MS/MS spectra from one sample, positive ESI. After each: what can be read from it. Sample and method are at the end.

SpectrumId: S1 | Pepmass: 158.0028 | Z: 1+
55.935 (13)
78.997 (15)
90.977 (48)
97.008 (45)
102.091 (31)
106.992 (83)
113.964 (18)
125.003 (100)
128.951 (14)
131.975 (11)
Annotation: Unknown. Observed at 4.3 min.

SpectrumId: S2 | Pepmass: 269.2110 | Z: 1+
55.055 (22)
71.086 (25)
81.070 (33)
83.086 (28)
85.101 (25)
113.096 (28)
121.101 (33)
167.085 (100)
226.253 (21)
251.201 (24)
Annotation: The ion is C16H29O3+. (p = 1.00). Observed at 4.4 min.
Peaks:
m/z 55.055 C4H7+
m/z 71.086 C5H11+
m/z 81.070 C6H9+
m/z 83.086 C6H11+
m/z 85.101 C6H13+
m/z 113.096 C7H13O+
m/z 121.101 C9H13+
m/z 251.201 C16H27O2+

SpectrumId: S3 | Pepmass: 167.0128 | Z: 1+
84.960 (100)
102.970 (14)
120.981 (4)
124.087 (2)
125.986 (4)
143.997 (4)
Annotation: Reads as inorganic or metal-containing ion. (p = 0.80). Observed at 3.7 min.

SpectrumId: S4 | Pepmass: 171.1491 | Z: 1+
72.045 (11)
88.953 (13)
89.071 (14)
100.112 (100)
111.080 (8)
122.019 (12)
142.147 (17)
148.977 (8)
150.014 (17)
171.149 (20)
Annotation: C9H19N2O+; most likely C9H18N2O as [M+H]+. No structure assigned. (p = 0.85). Observed at 4.3 min.
Peaks:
m/z 72.045 C3H6NO+
m/z 89.071 C3H9N2O+
m/z 100.112 C6H14N+
m/z 111.080 C7H11O+
m/z 171.149 precursor

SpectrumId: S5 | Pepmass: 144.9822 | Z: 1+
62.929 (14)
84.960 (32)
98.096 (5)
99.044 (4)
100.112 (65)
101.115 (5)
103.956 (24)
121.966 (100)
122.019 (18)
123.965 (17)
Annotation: Reads as inorganic or metal-containing ion. A better scan would help confirm this. (p = 0.78). Observed at 4.5 min.

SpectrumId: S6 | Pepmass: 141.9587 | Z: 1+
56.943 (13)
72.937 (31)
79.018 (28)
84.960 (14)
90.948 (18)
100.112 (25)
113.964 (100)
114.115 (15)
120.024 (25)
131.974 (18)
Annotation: Probably not a sample metabolite as such: iron adduct ion, FeC3H4NO2+. (p = 0.97). Observed at 3.8 min.

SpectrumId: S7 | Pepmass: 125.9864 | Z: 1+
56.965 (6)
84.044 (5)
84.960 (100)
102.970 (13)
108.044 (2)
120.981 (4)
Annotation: Probably not a sample metabolite as such: calcium adduct ion, CaC3H4NO2+. (p = 0.65). Observed at 3.7 min.

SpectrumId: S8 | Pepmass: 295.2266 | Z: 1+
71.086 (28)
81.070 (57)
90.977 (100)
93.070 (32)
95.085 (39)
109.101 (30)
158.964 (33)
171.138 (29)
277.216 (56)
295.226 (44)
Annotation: C18H31O3+; most likely C18H30O3 as [M+H]+. No structure assigned. (p = 0.83). Observed at 4.2 min.
Peaks:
m/z 71.086 C5H11+
m/z 81.070 C6H9+
m/z 93.070 C7H9+
m/z 95.085 C7H11+
m/z 109.101 C8H13+
m/z 171.138 C10H19O2+
m/z 277.216 C18H29O2+
m/z 295.226 precursor

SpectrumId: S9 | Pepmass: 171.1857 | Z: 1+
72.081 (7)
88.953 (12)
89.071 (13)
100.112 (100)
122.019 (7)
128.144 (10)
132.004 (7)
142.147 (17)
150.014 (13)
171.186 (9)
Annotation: C10H23N2+; most likely C10H22N2 as [M+H]+. No structure assigned. (p = 0.86). Observed at 4.0 min.
Ranked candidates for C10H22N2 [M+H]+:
N,N,N',N'-tetraethylethene-1,2-diamine, CCN(C=CN(CC)CC)CC, p=0.17
none of these, p=0.83
Peaks:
m/z 72.081 C4H10N+
m/z 100.112 C6H14N+
m/z 128.144 C8H18N+
m/z 171.186 precursor

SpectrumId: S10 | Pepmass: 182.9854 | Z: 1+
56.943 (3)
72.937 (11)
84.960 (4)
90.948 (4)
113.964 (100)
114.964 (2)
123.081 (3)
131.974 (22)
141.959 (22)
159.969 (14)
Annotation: Reads as inorganic or metal-containing ion. (p = 0.80). Observed at 4.5 min.

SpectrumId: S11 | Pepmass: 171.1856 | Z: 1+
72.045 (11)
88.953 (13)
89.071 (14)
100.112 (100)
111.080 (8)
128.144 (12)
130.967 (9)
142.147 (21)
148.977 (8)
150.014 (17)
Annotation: C10H23N2+; most likely C10H22N2 as [M+H]+. No structure assigned. (p = 0.85). Observed at 3.8 min.
Ranked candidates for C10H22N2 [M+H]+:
N,N,N',N'-tetraethylethene-1,2-diamine, CCN(C=CN(CC)CC)CC, p=0.17
none of these, p=0.83
Peaks:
m/z 100.112 C6H14N+
m/z 128.144 C8H18N+

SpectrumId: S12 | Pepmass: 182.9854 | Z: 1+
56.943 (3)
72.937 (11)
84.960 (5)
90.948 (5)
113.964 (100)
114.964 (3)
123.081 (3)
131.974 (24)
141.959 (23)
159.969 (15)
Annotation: Reads as inorganic or metal-containing ion. (p = 0.80). Observed at 3.7 min.

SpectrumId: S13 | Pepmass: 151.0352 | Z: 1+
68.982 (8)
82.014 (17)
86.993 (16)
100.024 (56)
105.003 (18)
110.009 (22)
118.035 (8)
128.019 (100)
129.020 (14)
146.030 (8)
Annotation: Probably not a sample metabolite as such: magnesium adduct ion, MgC5H7N2O2+. (p = 0.79). Observed at 4.2 min.

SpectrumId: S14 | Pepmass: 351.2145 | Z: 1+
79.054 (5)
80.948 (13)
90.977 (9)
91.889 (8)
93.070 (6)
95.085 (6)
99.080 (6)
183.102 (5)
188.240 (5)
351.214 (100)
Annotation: Ion formula probably C18H32NaO5+. Another ion of the same compound would help confirm this. Observed at 4.0 min.

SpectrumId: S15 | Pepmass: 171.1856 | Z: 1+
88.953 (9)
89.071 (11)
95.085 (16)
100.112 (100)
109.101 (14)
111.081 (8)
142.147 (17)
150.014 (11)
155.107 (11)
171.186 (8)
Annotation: C10H23N2+; most likely C10H22N2 as [M+H]+. No structure assigned. (p = 0.84). Observed at 3.6 min.
Ranked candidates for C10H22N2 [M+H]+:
N,N,N',N'-tetraethylethene-1,2-diamine, CCN(C=CN(CC)CC)CC, p=0.16
none of these, p=0.84
Peaks:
m/z 100.112 C6H14N+
m/z 171.186 precursor

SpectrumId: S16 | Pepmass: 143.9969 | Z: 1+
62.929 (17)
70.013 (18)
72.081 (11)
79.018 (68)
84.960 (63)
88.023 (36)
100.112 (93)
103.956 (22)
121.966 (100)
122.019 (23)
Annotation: Small ions: 79.018 C5H3O+. Observed at 4.5 min.

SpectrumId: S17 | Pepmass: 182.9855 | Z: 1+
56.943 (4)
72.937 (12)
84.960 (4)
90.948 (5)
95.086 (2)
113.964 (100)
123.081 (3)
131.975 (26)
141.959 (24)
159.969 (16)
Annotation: Reads as inorganic or metal-containing ion. (p = 0.80). Observed at 4.1 min.

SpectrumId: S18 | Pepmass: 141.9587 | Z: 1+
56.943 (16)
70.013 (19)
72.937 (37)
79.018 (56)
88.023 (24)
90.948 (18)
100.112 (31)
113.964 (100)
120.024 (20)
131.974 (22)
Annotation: Probably not a sample metabolite as such: iron adduct ion, FeC3H4NO2+. (p = 0.97). Observed at 4.5 min.

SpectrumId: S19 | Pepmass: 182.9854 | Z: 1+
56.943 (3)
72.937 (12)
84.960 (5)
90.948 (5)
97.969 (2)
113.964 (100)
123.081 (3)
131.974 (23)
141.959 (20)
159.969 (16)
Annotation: Reads as inorganic or metal-containing ion. (p = 0.80). Observed at 4.3 min.

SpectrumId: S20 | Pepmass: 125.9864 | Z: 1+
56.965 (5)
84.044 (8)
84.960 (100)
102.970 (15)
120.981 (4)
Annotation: Probably not a sample metabolite as such: calcium adduct ion, CaC3H4NO2+. (p = 0.65). Observed at 4.2 min.

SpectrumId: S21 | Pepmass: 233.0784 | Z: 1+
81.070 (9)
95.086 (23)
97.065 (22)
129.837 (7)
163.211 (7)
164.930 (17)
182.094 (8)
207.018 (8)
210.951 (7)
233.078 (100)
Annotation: Ion formula probably C11H14NaO4+. Class: Carboxylic acids and derivatives. (p = 0.66). Observed at 3.6 min.
Ranked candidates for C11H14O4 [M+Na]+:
Dimethyl carbate, COC(=O)C1C2C=CC(C2)C1C(=O)OC, p=0.36
COC(=O)CC1C2C=CC(C2)C1C(=O)O, p=0.04
O=C(O)CCC1C2C=CC(C2)C1C(=O)O, p=0.03
none of these, p=0.57
Peaks:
m/z 81.070 C6H9+
m/z 95.086 C7H11+
m/z 97.065 C6H9O+
m/z 182.094 C10H14O3+•
m/z 233.078 precursor

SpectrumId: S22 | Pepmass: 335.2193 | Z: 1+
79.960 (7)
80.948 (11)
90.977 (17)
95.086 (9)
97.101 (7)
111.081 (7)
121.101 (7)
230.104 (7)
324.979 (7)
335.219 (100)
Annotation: Ion formula probably C18H32NaO4+. A better scan would help confirm this. Observed at 4.3 min.

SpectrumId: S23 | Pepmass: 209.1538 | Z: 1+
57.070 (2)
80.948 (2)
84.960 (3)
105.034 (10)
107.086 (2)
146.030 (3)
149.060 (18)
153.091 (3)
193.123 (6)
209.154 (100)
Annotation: Ion formula probably C13H21O2+. Observed at 4.4 min.

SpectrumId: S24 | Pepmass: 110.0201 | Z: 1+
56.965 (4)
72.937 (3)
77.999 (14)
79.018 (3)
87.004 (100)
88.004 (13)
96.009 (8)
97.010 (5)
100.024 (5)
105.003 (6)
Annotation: Probably not a sample metabolite as such: magnesium adduct ion, MgC2H4N3O+. (p = 0.91). Observed at 4.5 min.

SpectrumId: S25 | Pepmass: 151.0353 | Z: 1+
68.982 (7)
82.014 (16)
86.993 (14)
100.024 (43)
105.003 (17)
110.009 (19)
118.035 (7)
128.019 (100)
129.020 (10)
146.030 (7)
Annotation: Probably not a sample metabolite as such: magnesium adduct ion, MgC5H7N2O2+. (p = 0.79). Observed at 3.9 min.

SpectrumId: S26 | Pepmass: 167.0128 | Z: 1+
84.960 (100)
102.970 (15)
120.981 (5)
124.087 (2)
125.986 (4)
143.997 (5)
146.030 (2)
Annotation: Reads as inorganic or metal-containing ion. (p = 0.80). Observed at 4.2 min.

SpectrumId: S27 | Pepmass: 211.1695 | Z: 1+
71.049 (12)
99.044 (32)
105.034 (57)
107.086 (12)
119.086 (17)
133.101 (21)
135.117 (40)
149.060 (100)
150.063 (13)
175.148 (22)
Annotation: C13H23O2+; most likely C13H22O2 as [M+H]+. No structure assigned. Observed at 3.7 min.

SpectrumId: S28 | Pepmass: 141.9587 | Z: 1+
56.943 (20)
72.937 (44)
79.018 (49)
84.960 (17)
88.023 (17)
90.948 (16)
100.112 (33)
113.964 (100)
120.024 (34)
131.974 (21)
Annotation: Probably not a sample metabolite as such: iron adduct ion, FeC3H4NO2+. (p = 0.97). Observed at 4.1 min.

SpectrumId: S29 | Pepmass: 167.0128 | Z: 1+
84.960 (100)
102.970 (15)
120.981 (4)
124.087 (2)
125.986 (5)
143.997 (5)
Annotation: Reads as inorganic or metal-containing ion. (p = 0.80). Observed at 4.5 min.

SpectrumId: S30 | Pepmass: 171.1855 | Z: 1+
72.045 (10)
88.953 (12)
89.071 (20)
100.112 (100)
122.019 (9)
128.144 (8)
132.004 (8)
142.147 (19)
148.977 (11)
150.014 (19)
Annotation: C10H23N2+; most likely C10H22N2 as [M+H]+. No structure assigned. (p = 0.84). Observed at 4.4 min.
Peaks:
m/z 100.112 C6H14N+
m/z 128.144 C8H18N+

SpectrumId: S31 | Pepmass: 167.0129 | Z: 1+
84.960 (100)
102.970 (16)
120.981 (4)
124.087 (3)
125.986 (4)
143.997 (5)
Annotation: Reads as inorganic or metal-containing ion. (p = 0.80). Observed at 4.3 min.

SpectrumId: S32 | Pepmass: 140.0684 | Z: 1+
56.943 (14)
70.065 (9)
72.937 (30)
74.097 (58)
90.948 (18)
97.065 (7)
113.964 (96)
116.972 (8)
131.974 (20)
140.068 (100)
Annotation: Small ions: 70.065 C4H8N+. Observed at 4.4 min.

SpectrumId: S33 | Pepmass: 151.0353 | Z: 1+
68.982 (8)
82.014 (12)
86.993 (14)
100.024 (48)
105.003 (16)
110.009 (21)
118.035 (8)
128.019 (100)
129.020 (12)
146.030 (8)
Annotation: Probably not a sample metabolite as such: magnesium adduct ion, MgC5H7N2O2+. (p = 0.79). Observed at 4.4 min.

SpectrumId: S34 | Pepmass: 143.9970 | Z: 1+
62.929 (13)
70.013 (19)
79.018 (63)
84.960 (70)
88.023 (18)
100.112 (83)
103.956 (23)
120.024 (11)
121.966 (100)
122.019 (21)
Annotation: Small ions: 79.018 C5H3O+. Observed at 4.4 min.

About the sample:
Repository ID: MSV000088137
